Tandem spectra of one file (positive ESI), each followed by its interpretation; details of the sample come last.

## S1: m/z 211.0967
71.049: 3
93.070: 3
95.049: 4
99.044: 4
105.034: 59 = C7H5O+ benzoyl
105.070: 3
106.037: 5
107.086: 7 = C8H11+
111.080: 3
135.117: 3
149.060: 100 = C9H9O2+
150.063: 11
153.091: 3
What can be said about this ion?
Likely 2-(2-Hydroxyethoxy)ethyl benzoate, O=C(OCCOCCO)c1ccccc1 (C11H14O4, [M+H]+). Confidence 0.73. It comes off at 3.4 min.
Ranked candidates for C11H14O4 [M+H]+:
2-(2-Hydroxyethoxy)ethyl benzoate, O=C(OCCOCCO)c1ccccc1: 73%
other: 27%

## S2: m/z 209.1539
71.049: 5 = C4H7O+
93.070: 9 = C7H9+
99.044: 19 = C5H7O2+
99.080: 15 = C6H11O+
105.034: 57 = C7H5O+
107.086: 4 = C8H11+
109.065: 7 = C7H9O+
109.101: 15 = C8H13+
111.080: 5 = C7H11O+
127.075: 6 = C7H11O2+
133.101: 8 = C10H13+
149.060: 100
151.112: 5 = C10H15O+
153.091: 10 = C9H13O2+
Which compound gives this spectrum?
C13H21O2+; most likely C13H20O2 as [M+H]+. No structure assigned. Confidence 0.88. It comes off at 3.3 min.

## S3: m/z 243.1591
71.049: 22 = C4H7O+
95.086: 14 = C7H11+
99.044: 40 = C5H7O2+
107.086: 18 = C8H11+
109.065: 16 = C7H9O+
121.101: 14 = C9H13+
133.101: 21 = C10H13+
135.117: 20 = C10H15+
139.112: 19 = C9H15O+
163.112: 39 = C11H15O+
173.133: 20
191.144: 16
209.154: 16
227.128: 100 = C12H19O4+
Annotation?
C13H23O4+; most likely C13H22O4 as [M+H]+. No structure assigned. Confidence 0.77. It comes off at 3.5 min.

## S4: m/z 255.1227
105.034: 21 = C7H5O+
121.028: 9 = C7H5O2+
123.081: 4
141.091: 5 = C8H13O2+
149.060: 100 = C9H9O2+
150.063: 11
169.086: 14 = C9H13O3+
179.070: 6 = C10H11O3+
209.154: 3
Identity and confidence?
Tentatively 2-[2-(2-hydroxyethoxy)ethoxy]ethyl benzoate, O=C(OCCOCCOCCO)c1ccccc1 (C13H18O5, [M+H]+). Class: Benzene and substituted derivatives. Confidence 0.61. It comes off at 3.3 min.
Ranked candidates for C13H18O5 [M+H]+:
2-[2-(2-hydroxyethoxy)ethoxy]ethyl benzoate, O=C(OCCOCCOCCO)c1ccccc1: 61%
other: 39%

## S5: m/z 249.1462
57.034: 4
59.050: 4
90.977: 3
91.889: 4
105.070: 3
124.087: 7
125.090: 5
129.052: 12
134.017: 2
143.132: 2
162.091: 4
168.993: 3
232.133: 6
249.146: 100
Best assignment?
Composition C13H22NaO3+; not identified further. This ion alone may not settle the call. It comes off at 3.4 min.

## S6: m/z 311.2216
71.049: 26 = C4H7O+
92.049: 29
105.070: 36 = C8H9+
107.086: 60 = C8H11+
108.045: 55
123.081: 25 = C8H11O+
125.096: 31 = C8H13O+
127.112: 41 = C8H15O+
155.107: 28 = C9H15O2+
156.011: 87
156.077: 100
189.128: 26
193.159: 52 = C13H21O+
211.169: 28 = C13H23O2+
Identity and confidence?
Best ion formula, uncertain: C18H31O4+. Confidence 0.66. It comes off at 3.5 min.

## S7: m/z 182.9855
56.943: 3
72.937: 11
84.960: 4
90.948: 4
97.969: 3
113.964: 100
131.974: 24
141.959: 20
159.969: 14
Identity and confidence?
Reads as inorganic or metal-containing ion. Confidence 0.80. It comes off at 3.3 min.

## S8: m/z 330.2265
93.070: 17 = C7H9+
95.049: 17 = C6H7O+
95.086: 20 = C7H11+
107.086: 20 = C8H11+
125.060: 26 = C7H9O2+
125.096: 18 = C8H13O+
149.060: 24 = C9H9O2+
149.133: 48 = C11H17+
151.075: 17 = C9H11O2+
167.143: 100 = C11H19O+
168.146: 18
213.112: 31 = C11H17O4+
277.180: 39 = C17H25O3+
295.190: 27 = C17H27O4+
Which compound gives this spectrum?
C17H32NO5+; most likely C17H28O5 as [M+NH4]+. No structure assigned. Confidence 0.78. It comes off at 3.2 min.

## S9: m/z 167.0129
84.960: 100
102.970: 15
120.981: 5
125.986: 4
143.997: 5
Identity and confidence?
Reads as inorganic or metal-containing ion. Confidence 0.80. It comes off at 3.5 min.

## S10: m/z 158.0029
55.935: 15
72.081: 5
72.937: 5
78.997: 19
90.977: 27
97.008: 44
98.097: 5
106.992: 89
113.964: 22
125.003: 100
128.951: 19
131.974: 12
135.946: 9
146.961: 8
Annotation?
Formula: undetermined. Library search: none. It comes off at 3.5 min.

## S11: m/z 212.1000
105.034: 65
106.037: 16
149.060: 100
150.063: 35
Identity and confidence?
Likely 2-(2-Hydroxyethoxy)ethyl benzoate, O=C(OCCOCCO)c1ccccc1 (C11H14O4, [M+H]+). Class: Benzene and substituted derivatives. The selected precursor is its M+1 isotope peak. Confidence 0.71. It comes off at 3.2 min.

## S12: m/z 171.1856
72.045: 7
72.081: 6 = C4H10N+
88.953: 10
89.071: 9
100.112: 100 = C6H14N+
101.116: 8
111.080: 5
122.019: 10
128.144: 8 = C8H18N+
130.967: 9
142.147: 25
148.977: 13
150.014: 13
171.186: 10 = C10H23N2+ (precursor)
Annotation?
C10H23N2+; most likely C10H22N2 as [M+H]+. No structure assigned. Confidence 0.86. It comes off at 3.3 min.
Ranked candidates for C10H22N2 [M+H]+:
N,N,N',N'-tetraethylethene-1,2-diamine, CCN(C=CN(CC)CC)CC: 17%
other: 83%

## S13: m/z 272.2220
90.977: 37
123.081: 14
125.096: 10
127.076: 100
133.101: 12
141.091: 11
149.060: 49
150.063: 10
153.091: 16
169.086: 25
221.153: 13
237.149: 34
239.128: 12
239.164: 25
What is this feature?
Composition C15H30NO3+; not identified further. It comes off at 3.4 min.

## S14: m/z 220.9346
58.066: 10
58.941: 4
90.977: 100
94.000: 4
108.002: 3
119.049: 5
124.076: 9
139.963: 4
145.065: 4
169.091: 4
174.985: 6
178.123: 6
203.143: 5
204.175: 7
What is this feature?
Reads as inorganic or metal-containing ion. Confidence 0.80. It comes off at 3.5 min.

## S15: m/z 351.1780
80.948: 10
90.977: 27
91.887: 8
91.890: 11
97.065: 8 = C6H9O+
99.044: 9 = C5H7O2+
156.081: 10
215.926: 7
217.081: 11
235.094: 71 = C11H16NaO4+
236.098: 9
277.105: 9 = C13H18NaO5+
293.135: 21 = C14H22NaO5+
351.179: 100 = C17H28NaO6+ (precursor)
Which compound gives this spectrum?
Best ion formula, uncertain: C17H28NaO6+. Confidence 0.61. It comes off at 3.3 min.

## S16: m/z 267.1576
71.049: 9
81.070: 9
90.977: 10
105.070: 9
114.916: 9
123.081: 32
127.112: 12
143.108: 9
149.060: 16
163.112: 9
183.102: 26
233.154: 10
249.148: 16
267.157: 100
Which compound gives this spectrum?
Mass differences fit H2O to 249.148. Small ions: 163.112 C11H15O+, 127.112 C8H15O+, 123.081 C8H11O+, 105.070 C8H9+, 81.070 C6H9+, 71.049 C4H7O+. Formula: undetermined. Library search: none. It comes off at 3.4 min.

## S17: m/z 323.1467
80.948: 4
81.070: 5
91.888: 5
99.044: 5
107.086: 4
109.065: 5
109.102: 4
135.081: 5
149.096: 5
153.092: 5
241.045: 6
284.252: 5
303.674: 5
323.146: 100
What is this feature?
Best ion formula, uncertain: C15H24NaO6+. This scan alone may not settle the call. It comes off at 3.3 min.

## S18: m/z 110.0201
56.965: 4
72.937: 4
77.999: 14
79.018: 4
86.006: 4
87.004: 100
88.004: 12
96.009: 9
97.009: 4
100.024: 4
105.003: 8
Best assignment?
Likely magnesium adduct ion: MgC2H4N3O+. This scan alone may not settle the call. Confidence 0.89. It comes off at 3.6 min.

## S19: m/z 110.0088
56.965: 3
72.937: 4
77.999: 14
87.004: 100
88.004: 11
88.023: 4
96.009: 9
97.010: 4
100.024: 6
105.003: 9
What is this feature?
Likely magnesium adduct ion: MgC3H4NO2+. Confidence 0.94. It comes off at 3.4 min.

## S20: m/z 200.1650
81.070: 88 = C6H9+
85.065: 49 = C5H9O+
95.086: 72 = C7H11+
115.979: 29
128.144: 65
128.951: 68
131.975: 100
135.945: 30
146.962: 30
147.117: 36 = C11H15+
149.985: 27
159.969: 33
165.127: 35 = C11H17O+
177.980: 25
What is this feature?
Composition C11H22NO2+; not identified further. Confidence 0.96. It comes off at 3.4 min.

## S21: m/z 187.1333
55.935: 21
71.049: 20 = C4H7O+
81.070: 56 = C6H9+
83.086: 30 = C6H11+
93.070: 15 = C7H9+
109.065: 21 = C7H9O+
111.081: 23 = C7H11O+
116.952: 15
119.975: 27
123.117: 100 = C9H15+
125.096: 19 = C8H13O+
133.101: 38 = C10H13+
163.940: 18
187.133: 22 = C10H19O3+ (precursor)
What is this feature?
C10H19O3+; most likely C10H18O3 as [M+H]+. No structure assigned. Confidence 0.89. It comes off at 3.4 min.

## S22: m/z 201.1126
81.070: 25 = C6H9+
95.086: 46 = C7H11+
113.096: 100 = C7H13O+
114.100: 10
115.979: 28
116.975: 9
123.080: 31 = C8H11O+
128.144: 35
131.975: 61
132.970: 21
141.091: 63 = C8H13O2+
149.985: 18
159.969: 30
177.980: 12
What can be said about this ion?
Best ion formula, uncertain: C10H17O4+. Confidence 0.82. It comes off at 3.3 min.

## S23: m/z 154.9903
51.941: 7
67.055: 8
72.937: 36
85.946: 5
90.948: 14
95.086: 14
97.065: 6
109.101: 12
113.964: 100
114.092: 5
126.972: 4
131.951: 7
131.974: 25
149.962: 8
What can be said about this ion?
Likely iron adduct ion: FeC4H7N2O+. Confidence 0.96. It comes off at 3.4 min.

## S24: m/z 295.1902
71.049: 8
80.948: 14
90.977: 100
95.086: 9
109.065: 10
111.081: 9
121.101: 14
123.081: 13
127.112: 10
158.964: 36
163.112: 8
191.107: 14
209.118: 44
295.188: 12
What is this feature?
Best ion formula, uncertain: C17H27O4+. Much of the strong signal is not assigned to this ion. It comes off at 3.5 min.

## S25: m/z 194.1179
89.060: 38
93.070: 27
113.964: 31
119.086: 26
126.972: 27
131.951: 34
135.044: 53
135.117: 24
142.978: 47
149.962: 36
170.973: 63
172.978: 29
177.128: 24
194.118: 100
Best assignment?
Best ion formula, uncertain: C11H16NO2+. This scan alone may not settle the call. Much of the strong signal is not assigned to this ion. It comes off at 3.4 min.

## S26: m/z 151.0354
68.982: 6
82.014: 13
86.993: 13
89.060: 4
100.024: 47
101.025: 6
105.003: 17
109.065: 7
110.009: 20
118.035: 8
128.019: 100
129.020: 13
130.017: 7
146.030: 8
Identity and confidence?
Likely magnesium adduct ion: MgC5H7N2O2+. Confidence 0.79. It comes off at 3.5 min.

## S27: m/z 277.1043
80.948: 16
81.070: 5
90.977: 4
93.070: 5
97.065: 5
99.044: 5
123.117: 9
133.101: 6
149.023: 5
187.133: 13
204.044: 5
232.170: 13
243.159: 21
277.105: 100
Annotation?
Composition C13H18NaO5+; not identified further. This ion alone may not settle the call. It comes off at 3.3 min.

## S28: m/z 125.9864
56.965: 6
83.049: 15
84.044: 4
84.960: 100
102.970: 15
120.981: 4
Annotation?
Likely calcium adduct ion: CaC3H4NO2+. Confidence 0.65. It comes off at 3.4 min.

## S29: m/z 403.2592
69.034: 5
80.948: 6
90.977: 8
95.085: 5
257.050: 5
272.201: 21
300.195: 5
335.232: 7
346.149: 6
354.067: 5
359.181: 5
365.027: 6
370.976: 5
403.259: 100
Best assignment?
Best ion formula, uncertain: C23H35N2O4+. It comes off at 3.6 min.

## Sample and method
Source: Homo sapiens
Instrument: Q Exactive
Study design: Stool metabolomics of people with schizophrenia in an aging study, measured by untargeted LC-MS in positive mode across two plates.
Clinical group: schizophrenia
Material: stool
Method: positive mode, Q Exactive
Study: Schizophrenia and aging study
